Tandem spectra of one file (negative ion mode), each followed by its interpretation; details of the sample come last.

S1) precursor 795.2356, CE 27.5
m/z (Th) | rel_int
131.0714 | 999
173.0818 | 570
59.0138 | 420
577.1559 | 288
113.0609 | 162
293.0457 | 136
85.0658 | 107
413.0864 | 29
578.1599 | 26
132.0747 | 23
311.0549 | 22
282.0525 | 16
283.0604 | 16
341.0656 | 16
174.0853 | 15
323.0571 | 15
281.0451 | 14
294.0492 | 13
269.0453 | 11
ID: Tentative composition C36H43O20-.
Peaks:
59.0138: C2H3O2-
85.0658: C5H9O-
113.0609: C6H9O2-
131.0714: C6H11O3-
173.0818: C8H13O4-
293.0457: C17H9O5-
577.1559: C27H29O14-

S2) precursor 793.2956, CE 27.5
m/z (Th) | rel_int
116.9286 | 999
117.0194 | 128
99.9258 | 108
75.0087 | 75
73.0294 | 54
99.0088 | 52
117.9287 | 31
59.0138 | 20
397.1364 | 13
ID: Low-mass fragments fit 117.0194 C4H5O4-, 99.0088 C4H3O3-, 75.0087 C2H3O3-, 73.0294 C3H5O2-.

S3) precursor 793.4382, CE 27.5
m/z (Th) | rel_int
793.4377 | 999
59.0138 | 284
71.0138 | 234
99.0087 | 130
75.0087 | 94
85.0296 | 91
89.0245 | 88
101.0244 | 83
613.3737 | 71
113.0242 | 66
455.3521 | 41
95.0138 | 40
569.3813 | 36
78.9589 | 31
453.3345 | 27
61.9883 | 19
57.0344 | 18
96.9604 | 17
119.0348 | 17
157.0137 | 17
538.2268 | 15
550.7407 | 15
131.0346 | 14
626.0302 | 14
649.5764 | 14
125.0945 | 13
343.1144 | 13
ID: Likely CC1(C)CCC2(C(=O)O)CCC3(C)C(=CCC4C5(C)CCC(OC6OC(C(=O)O)C(O)C(OC7OC(CO)C(O)C(O)C7O)C6O)C(C)(C)C5CCC43C)C2C1 or a close isomer (C42H66O14, [M-H]-). Class: Prenol lipids.
Peaks:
57.0344: C3H5O-
59.0138: C2H3O2-
71.0138: C3H3O2-
75.0087: C2H3O3-
85.0296: C4H5O2-
89.0245: C3H5O3-
95.0138: C5H3O2-
99.0087: C4H3O3-
101.0244: C4H5O3-
113.0242: C5H5O3-
119.0348: C4H7O4-
131.0346: C5H7O4-
157.0137: C6H5O5-
343.1144: C26H15O-
613.3737: C36H53O8- (loss of C6H12O6)
793.4377: precursor

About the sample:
Source given for the study: Sagittaria trifolia
MS platform: Q Exactive
Study: Reference metabolome of Sagittaria trifolia, several tissues, redundant spectra removed
